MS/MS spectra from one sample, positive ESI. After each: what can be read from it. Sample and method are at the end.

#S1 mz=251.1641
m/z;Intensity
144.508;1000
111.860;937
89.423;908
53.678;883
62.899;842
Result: Composition C15H23O3+; not identified further. A better scan would help confirm this. Some main peaks are unassigned, so the spectrum may be mixed. The spectrum may be mixed. It comes off at 29.8 min. CE 30.

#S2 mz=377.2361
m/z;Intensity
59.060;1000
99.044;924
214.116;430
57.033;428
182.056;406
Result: Ion formula probably C18H34NO7+. The selected precursor is its M+1 isotope peak. The spectrum may be mixed. It comes off at 29.8 min. CE 30.

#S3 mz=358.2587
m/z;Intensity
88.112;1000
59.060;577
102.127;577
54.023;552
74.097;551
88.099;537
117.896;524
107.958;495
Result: Ion formula probably C19H36NO5+. A better scan would help confirm this. Some main peaks are unassigned, so the spectrum may be mixed. The spectrum may be mixed. It comes off at 29.8 min. CE 30.

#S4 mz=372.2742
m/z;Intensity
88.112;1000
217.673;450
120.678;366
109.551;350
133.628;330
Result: Ion formula probably C20H38NO5+. A better scan would help confirm this. Some main peaks are unassigned, so the spectrum may be mixed. The spectrum may be mixed. It comes off at 29.8 min. CE 30.

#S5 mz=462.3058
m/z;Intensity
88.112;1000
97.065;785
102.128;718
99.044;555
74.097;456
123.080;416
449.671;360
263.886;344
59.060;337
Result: Ion formula probably C23H44NO8+. This ion alone may not settle the call. The spectrum may be mixed. It comes off at 29.8 min. CE 30.
Annotated peaks: m/z 74.097 C4H12N+ | m/z 88.112 C5H14N+ | m/z 97.065 C6H9O+ | m/z 99.044 C5H7O2+ | m/z 102.128 C6H16N+ | m/z 123.080 C8H11O+

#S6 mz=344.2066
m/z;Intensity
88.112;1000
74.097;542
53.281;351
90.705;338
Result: Ion formula probably C17H30NO6+. A better scan would help confirm this. It comes off at 29.8 min. CE 30.
Annotated peaks: m/z 74.097 C4H12N+ | m/z 88.112 C5H14N+

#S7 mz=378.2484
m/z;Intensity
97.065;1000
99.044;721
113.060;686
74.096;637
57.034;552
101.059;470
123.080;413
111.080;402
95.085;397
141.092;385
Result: Ion formula probably C18H36NO7+. The spectrum may be mixed. It comes off at 29.8 min. CE 30.
Annotated peaks: m/z 57.034 C3H5O+ | m/z 95.085 C7H11+ | m/z 97.065 C6H9O+ | m/z 99.044 C5H7O2+ | m/z 101.059 C5H9O2+ | m/z 111.080 C7H11O+ | m/z 113.060 C6H9O2+ | m/z 123.080 C8H11O+

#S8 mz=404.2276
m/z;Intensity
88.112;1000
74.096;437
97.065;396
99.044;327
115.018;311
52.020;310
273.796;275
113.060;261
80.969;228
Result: Ion formula probably C19H34NO8+. The spectrum may be mixed. It comes off at 29.8 min. CE 30.
Annotated peaks: m/z 74.096 C4H12N+ | m/z 88.112 C5H14N+ | m/z 97.065 C6H9O+ | m/z 99.044 C5H7O2+ | m/z 113.060 C6H9O2+

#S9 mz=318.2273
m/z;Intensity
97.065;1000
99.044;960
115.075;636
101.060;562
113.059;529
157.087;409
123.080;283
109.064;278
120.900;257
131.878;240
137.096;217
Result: Ion formula probably C16H32NO5+. The spectrum may be mixed. It comes off at 29.8 min. CE 30.
Annotated peaks: m/z 97.065 C6H9O+ | m/z 99.044 C5H7O2+ | m/z 101.060 C5H9O2+ | m/z 109.064 C7H9O+ | m/z 113.059 C6H9O2+ | m/z 115.075 C6H11O2+ | m/z 123.080 C8H11O+ | m/z 137.096 C9H13O+

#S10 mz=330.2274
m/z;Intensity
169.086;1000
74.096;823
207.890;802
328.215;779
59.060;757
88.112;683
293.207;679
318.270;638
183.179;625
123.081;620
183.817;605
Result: Composition C17H32NO5+; not identified further. Some main peaks are unassigned, so the spectrum may be mixed. The spectrum may be mixed. It comes off at 29.8 min. CE 30.

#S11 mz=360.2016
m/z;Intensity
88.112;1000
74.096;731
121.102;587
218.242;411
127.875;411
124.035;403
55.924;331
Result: Ion formula probably C17H30NO7+. A better scan would help confirm this. The spectrum may be mixed. It comes off at 29.8 min. CE 30.
Annotated peaks: m/z 74.096 C4H12N+ | m/z 88.112 C5H14N+ | m/z 121.102 C9H13+

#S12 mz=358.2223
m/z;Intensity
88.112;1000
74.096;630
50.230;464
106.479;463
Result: Ion formula probably C18H32NO6+. A better scan would help confirm this. The spectrum may be mixed. It comes off at 29.8 min. CE 30.
Annotated peaks: m/z 74.096 C4H12N+ | m/z 88.112 C5H14N+

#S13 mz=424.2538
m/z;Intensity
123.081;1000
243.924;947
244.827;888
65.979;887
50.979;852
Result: Ion formula probably C19H38NO9+. This ion alone may not settle the call. Some main peaks are unassigned, so the spectrum may be mixed. It comes off at 29.8 min. CE 30.

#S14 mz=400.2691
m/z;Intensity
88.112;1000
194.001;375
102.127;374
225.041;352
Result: Ion formula probably C21H38NO6+. The spectrum may be mixed. It comes off at 29.8 min. CE 30.
Annotated peaks: m/z 88.112 C5H14N+ | m/z 102.127 C6H16N+

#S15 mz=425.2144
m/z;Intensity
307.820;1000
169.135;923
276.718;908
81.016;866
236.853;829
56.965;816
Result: Ion formula probably C20H34NaO8+. This ion alone may not settle the call. Some main peaks are unassigned, so the spectrum may be mixed. The spectrum may be mixed. It comes off at 29.8 min. CE 30.

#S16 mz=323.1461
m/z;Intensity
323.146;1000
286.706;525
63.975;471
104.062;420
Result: Composition C15H24NaO6+; not identified further. This ion alone may not settle the call. The spectrum may be mixed. It comes off at 29.8 min. CE 30.

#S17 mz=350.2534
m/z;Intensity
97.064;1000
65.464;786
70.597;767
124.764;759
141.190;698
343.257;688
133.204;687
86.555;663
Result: Ion formula probably C17H36NO6+. This ion alone may not settle the call. Some main peaks are unassigned, so the spectrum may be mixed. The spectrum may be mixed. It comes off at 29.9 min. CE 30.

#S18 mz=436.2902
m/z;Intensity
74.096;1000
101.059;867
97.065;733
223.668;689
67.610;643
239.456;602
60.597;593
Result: Ion formula probably C21H42NO8+. This ion alone may not settle the call. The spectrum may be mixed. It comes off at 29.9 min. CE 30.
Annotated peaks: m/z 74.096 C4H12N+ | m/z 97.065 C6H9O+ | m/z 101.059 C5H9O2+

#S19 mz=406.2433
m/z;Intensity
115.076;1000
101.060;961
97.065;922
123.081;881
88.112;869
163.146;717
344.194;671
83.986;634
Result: Ion formula probably C19H36NO8+. A better scan would help confirm this. It comes off at 29.9 min. CE 30.
Annotated peaks: m/z 97.065 C6H9O+ | m/z 101.060 C5H9O2+ | m/z 115.076 C6H11O2+ | m/z 123.081 C8H11O+

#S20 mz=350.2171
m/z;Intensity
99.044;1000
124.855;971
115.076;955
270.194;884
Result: Likely formula C16H28O7 ([M+NH4]+, ion C16H32NO7+). A better scan would help confirm this. It comes off at 29.9 min. CE 30.
Annotated peaks: m/z 99.044 C5H7O2+ | m/z 115.076 C6H11O2+

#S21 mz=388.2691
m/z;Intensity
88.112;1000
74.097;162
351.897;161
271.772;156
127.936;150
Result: Ion formula probably C20H38NO6+. The spectrum may be mixed. It comes off at 29.9 min. CE 30.
Annotated peaks: m/z 74.097 C4H12N+ | m/z 88.112 C5H14N+

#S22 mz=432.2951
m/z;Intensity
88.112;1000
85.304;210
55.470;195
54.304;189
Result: Ion formula probably C22H42NO7+. A better scan would help confirm this. The spectrum may be mixed. It comes off at 29.9 min. CE 30.
Annotated peaks: m/z 88.112 C5H14N+

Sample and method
MS platform: Thermo Orbitrap ID-X Tribrid
Study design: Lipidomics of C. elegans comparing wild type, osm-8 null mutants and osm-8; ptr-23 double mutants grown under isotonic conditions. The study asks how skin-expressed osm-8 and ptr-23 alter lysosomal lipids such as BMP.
This injection: run type: pooled QC; method: positive mode lipidomics, C18; chromatography: Reversed phase; Thermo Accucore Vanquish C18+ UHPLC (100 x 2.1mm, 1.5um); material: Worms
Project: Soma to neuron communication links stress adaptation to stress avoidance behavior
